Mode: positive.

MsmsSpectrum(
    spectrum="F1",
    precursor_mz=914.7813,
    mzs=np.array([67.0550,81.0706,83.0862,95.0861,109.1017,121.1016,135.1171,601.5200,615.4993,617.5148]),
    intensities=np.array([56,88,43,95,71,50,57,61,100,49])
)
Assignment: Best ion formula, uncertain: C57H104NO7+. RT 16.7 min. CE 27.5.
Annotated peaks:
- m/z 67.0550 C5H7+
- m/z 81.0706 C6H9+
- m/z 83.0862 C6H11+
- m/z 95.0861 C7H11+
- m/z 109.1017 C8H13+
- m/z 601.5200 C39H69O4+
- m/z 615.4993 C39H67O5+
- m/z 617.5148 C39H69O5+

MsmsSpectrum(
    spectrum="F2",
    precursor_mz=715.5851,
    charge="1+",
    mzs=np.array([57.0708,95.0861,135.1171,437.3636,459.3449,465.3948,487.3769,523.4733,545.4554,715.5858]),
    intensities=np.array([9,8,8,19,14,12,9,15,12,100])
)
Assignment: C43H80NaO6+; most likely C43H80O6 as [M+Na]+. No structure assigned. Class: Glycerolipids. RT 16.7 min. CE 27.5.
Annotated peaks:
- m/z 57.0708 C4H9+
- m/z 95.0861 C7H11+
- m/z 487.3769 C29H52NaO4+
- m/z 545.4554 C33H62NaO4+
- m/z 715.5858 precursor

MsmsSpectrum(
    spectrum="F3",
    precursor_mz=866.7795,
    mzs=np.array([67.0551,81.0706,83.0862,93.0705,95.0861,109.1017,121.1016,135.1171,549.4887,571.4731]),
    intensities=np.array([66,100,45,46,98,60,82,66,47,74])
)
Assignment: Best ion formula, uncertain: C53H104NO7+. The spectrum may be mixed. RT 16.8 min. CE 27.5.
Annotated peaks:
- m/z 67.0551 C5H7+
- m/z 81.0706 C6H9+
- m/z 83.0862 C6H11+
- m/z 93.0705 C7H9+
- m/z 95.0861 C7H11+
- m/z 109.1017 C8H13+
- m/z 549.4887 C35H65O4+

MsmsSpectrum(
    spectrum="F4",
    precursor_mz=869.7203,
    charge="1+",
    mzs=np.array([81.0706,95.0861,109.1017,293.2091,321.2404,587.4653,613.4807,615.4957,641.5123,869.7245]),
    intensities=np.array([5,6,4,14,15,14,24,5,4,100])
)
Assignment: Composition C53H98NaO7+; not identified further. RT 16.7 min. CE 27.5.
Annotated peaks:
- m/z 81.0706 C6H9+
- m/z 95.0861 C7H11+
- m/z 109.1017 C8H13+
- m/z 293.2091 C16H30NaO3+
- m/z 321.2404 C18H34NaO3+
- m/z 587.4653 C35H64NaO5+
- m/z 869.7245 precursor

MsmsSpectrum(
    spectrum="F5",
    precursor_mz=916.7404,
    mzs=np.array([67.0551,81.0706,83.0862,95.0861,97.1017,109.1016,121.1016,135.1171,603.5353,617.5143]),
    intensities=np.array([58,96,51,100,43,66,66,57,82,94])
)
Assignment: Best ion formula, uncertain: C59H98NO6+. The spectrum may be mixed. RT 16.8 min. CE 27.5.
Annotated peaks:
- m/z 67.0551 C5H7+
- m/z 81.0706 C6H9+
- m/z 83.0862 C6H11+
- m/z 95.0861 C7H11+
- m/z 97.1017 C7H13+
- m/z 109.1016 C8H13+

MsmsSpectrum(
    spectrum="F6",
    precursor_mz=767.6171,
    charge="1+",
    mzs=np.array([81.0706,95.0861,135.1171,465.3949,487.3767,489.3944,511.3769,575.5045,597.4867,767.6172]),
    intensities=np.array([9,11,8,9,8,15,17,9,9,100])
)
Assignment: Best ion formula, uncertain: C47H84NaO6+. RT 16.8 min. CE 27.5.
Annotated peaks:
- m/z 81.0706 C6H9+
- m/z 95.0861 C7H11+
- m/z 487.3767 C29H52NaO4+
- m/z 489.3944 C29H54NaO4+
- m/z 511.3769 C31H52NaO4+
- m/z 597.4867 C37H66NaO4+
- m/z 767.6172 precursor

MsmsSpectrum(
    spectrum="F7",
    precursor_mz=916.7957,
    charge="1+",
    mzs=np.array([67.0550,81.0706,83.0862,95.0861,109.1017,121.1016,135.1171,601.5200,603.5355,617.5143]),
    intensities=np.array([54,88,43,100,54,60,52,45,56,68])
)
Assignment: Best ion formula, uncertain: C57H106NO7+. RT 16.7 min. CE 27.5.
Annotated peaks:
- m/z 67.0550 C5H7+
- m/z 81.0706 C6H9+
- m/z 83.0862 C6H11+
- m/z 95.0861 C7H11+
- m/z 109.1017 C8H13+
- m/z 601.5200 C39H69O4+
- m/z 603.5355 C39H71O4+

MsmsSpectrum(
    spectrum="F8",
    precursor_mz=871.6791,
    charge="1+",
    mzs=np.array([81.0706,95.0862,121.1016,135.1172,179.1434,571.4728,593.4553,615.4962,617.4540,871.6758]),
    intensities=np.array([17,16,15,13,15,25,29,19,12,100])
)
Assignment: Small ions: 95.0862 C7H11+, 81.0706 C6H9+. No confident formula. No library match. RT 16.8 min. CE 27.5.

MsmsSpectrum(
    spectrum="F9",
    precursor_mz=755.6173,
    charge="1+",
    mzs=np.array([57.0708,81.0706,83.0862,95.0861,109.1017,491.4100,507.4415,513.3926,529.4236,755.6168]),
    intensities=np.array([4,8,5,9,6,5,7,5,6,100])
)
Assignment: C46H84NaO6+; most likely C46H84O6 as [M+Na]+. No structure assigned. Class: Glycerolipids. RT 16.8 min. CE 27.5.
Annotated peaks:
- m/z 57.0708 C4H9+
- m/z 81.0706 C6H9+
- m/z 83.0862 C6H11+
- m/z 95.0861 C7H11+
- m/z 109.1017 C8H13+
- m/z 491.4100 C29H56NaO4+
- m/z 513.3926 C31H54NaO4+
- m/z 529.4236 C32H58NaO4+
- m/z 755.6168 precursor

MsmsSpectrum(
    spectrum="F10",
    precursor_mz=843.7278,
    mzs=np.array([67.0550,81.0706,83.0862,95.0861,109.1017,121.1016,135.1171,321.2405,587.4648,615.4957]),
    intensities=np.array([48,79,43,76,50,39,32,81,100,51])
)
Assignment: Small ions: 109.1017 C8H13+, 95.0861 C7H11+, 83.0862 C6H11+, 81.0706 C6H9+, 67.0550 C5H7+. No confident formula. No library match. RT 16.8 min. CE 27.5.

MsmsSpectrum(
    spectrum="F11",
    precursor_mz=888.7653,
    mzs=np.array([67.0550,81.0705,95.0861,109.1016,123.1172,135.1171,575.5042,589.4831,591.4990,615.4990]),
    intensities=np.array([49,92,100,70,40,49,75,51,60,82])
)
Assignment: Best ion formula, uncertain: C55H102NO7+. RT 16.7 min. CE 27.5.
Annotated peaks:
- m/z 67.0550 C5H7+
- m/z 81.0705 C6H9+
- m/z 95.0861 C7H11+
- m/z 109.1016 C8H13+
- m/z 575.5042 C37H67O4+
- m/z 591.4990 C37H67O5+

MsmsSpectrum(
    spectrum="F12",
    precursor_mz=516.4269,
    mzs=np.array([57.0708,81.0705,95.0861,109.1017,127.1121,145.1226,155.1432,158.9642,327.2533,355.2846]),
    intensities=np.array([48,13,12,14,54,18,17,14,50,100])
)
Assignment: Composition C29H58NO6+; not identified further. Class: Glycerolipids. RT 16.8 min. CE 27.5.
Annotated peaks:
- m/z 57.0708 C4H9+
- m/z 81.0705 C6H9+
- m/z 95.0861 C7H11+
- m/z 109.1017 C8H13+
- m/z 127.1121 C8H15O+
- m/z 145.1226 C8H17O2+
- m/z 155.1432 C10H19O+

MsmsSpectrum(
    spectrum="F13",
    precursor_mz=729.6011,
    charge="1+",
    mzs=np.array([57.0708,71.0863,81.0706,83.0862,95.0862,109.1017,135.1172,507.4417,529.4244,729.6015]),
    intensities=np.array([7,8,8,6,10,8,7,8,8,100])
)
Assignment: Best ion formula, uncertain: C44H82NaO6+. RT 16.7 min. CE 27.5.
Annotated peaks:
- m/z 57.0708 C4H9+
- m/z 71.0863 C5H11+
- m/z 81.0706 C6H9+
- m/z 83.0862 C6H11+
- m/z 95.0862 C7H11+
- m/z 109.1017 C8H13+
- m/z 529.4244 C32H58NaO4+
- m/z 729.6015 precursor

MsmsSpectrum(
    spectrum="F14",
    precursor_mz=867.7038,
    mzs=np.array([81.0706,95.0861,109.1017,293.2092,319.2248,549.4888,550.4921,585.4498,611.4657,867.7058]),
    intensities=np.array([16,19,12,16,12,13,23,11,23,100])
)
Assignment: Best ion formula, uncertain: C53H96NaO7+. RT 16.7 min. CE 27.5.
Annotated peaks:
- m/z 81.0706 C6H9+
- m/z 95.0861 C7H11+
- m/z 109.1017 C8H13+
- m/z 293.2092 C16H30NaO3+
- m/z 319.2248 C18H32NaO3+
- m/z 585.4498 C35H62NaO5+
- m/z 611.4657 C37H64NaO5+
- m/z 867.7058 precursor

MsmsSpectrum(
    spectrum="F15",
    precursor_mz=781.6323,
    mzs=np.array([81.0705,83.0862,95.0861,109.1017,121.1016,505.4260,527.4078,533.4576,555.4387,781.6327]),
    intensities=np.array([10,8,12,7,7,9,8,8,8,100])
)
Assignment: Best ion formula, uncertain: C48H86NaO6+. RT 16.7 min. CE 27.5.
Annotated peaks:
- m/z 81.0705 C6H9+
- m/z 83.0862 C6H11+
- m/z 95.0861 C7H11+
- m/z 109.1017 C8H13+
- m/z 527.4078 C32H56NaO4+
- m/z 781.6327 precursor

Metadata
Species: Homo sapiens
Mass spectrometer: Thermo Q Exactive Orbitrap
Preparation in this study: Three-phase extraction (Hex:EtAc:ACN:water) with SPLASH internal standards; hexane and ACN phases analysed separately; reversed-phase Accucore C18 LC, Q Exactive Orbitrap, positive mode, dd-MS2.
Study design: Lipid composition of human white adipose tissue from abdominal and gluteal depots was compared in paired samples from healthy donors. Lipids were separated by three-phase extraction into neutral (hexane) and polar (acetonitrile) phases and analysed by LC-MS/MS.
This injection: extract: hexane phase (neutral lipids); material: adipose tissue; clinical group: healthy; sample source: Gluteal WAT
Dataset: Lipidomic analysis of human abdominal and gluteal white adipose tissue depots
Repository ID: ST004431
